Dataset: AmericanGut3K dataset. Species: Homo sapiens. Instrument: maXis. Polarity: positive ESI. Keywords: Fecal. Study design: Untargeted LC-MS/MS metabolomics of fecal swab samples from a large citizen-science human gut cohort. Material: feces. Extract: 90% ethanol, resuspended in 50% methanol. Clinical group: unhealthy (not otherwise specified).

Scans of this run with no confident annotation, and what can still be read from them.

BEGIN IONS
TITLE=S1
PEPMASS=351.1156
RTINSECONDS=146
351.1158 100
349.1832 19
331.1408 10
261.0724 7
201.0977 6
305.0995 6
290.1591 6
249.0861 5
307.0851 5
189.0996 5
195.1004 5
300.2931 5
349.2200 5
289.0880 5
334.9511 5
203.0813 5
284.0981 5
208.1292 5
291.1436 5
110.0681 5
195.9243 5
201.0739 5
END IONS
The ion is C14H20N2NaO7+. Another ion of the same compound would help confirm this.

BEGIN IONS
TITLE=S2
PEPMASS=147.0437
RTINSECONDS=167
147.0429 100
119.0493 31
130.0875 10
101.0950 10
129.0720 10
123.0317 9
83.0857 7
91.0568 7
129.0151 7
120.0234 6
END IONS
The ion is C9H7O2+.

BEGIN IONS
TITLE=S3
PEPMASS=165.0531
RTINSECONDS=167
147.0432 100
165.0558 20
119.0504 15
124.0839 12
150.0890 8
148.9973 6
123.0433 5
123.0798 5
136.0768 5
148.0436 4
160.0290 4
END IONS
Losses from the precursor: H2O to 147.0432. Formula candidates: C4H10ClN4O+ (37% of fragment height).

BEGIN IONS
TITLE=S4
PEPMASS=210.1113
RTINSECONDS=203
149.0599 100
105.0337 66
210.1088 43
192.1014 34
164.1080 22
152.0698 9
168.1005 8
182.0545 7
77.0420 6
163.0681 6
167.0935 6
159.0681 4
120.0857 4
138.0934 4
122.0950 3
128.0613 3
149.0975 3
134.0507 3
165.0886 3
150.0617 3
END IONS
Likely formula C11H15NO3 ([M+H]+, ion C11H16NO3+).
Fragment ions: 105.0337 C7H5O+; 149.0599 C9H9O2+; 152.0698 C8H10NO2+; 168.1005 C9H14NO2+; 192.1014 C11H14NO2+
Candidates for C11H15NO3 [M+H]+, with the chance of each: N,N-bis(2-hydroxyethyl)benzamide, O=C(c1ccccc1)N(CCO)CCO (0.52); NCCOC(=O)CCc1ccccc1O (0.04); something else (0.44)

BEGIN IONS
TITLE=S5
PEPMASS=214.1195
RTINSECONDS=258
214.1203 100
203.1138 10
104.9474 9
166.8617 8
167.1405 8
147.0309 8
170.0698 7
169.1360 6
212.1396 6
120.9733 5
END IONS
Tentative composition C12H17NNaO+. Another ion of the same compound would help confirm this.

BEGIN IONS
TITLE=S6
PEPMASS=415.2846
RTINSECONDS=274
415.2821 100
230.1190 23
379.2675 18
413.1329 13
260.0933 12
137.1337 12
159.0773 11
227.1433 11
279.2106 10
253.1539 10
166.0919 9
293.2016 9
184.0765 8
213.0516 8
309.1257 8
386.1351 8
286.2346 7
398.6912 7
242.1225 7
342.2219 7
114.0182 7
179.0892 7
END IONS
Fragments with one fitting formula: 114.0182 C4H4NO3+.

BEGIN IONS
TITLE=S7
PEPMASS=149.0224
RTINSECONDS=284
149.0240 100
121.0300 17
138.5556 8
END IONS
Tentative composition C8H5O3+. May be an in-source fragment.

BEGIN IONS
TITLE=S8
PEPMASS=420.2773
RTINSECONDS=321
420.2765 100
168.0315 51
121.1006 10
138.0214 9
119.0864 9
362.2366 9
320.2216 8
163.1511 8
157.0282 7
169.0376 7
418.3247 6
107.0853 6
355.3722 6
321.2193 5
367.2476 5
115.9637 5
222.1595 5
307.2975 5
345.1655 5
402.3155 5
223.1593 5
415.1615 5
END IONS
Fragments with one fitting formula: 121.1006 C9H13+, 107.0853 C8H11+.

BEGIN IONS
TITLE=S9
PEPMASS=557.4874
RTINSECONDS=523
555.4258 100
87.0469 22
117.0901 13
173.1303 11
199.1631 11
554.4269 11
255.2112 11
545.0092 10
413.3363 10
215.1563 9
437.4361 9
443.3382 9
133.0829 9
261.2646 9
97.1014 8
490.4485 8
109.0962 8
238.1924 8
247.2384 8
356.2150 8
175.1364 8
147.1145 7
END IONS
Fragments with one fitting formula: 97.1014 C7H13+.

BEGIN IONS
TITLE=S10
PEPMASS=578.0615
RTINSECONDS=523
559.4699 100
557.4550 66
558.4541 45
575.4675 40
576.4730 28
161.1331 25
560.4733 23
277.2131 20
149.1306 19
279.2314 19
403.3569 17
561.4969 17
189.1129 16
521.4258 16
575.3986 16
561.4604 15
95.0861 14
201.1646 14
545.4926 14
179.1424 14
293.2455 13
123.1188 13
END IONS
Fragments with one fitting formula: 95.0861 C7H11+.
